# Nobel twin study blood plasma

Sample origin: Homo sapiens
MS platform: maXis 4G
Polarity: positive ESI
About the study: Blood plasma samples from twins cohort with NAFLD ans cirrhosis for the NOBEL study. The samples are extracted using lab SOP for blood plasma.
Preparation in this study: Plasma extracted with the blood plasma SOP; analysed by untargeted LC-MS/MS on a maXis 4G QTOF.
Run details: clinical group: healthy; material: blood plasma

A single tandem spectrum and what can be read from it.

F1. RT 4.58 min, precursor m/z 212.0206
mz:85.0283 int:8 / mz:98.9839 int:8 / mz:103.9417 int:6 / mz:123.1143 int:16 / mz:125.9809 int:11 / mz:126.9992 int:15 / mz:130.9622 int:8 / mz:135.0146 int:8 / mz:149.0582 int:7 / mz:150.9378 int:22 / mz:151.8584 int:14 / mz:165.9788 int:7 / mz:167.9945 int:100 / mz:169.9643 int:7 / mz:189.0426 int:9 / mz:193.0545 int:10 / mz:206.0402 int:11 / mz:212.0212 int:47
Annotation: Likely formula C9H9NOS2 ([M+H]+, ion C9H10NOS2+). This scan alone may not settle the call. Confidence 0.87.
Possible structures for C9H9NOS2 [M+H]+ (probability): 2-(1,3-benzothiazol-2-ylsulfanyl)ethanol, OCCSc1nc2ccccc2s1: 32%; 2-(methoxymethylsulfanyl)-1,3-benzothiazole, COCSc1nc2ccccc2s1: 3%; 1-(1,3-benzothiazol-2-ylsulfanyl)ethanol, CC(O)Sc1nc2ccccc2s1: 3%; not listed: 62%
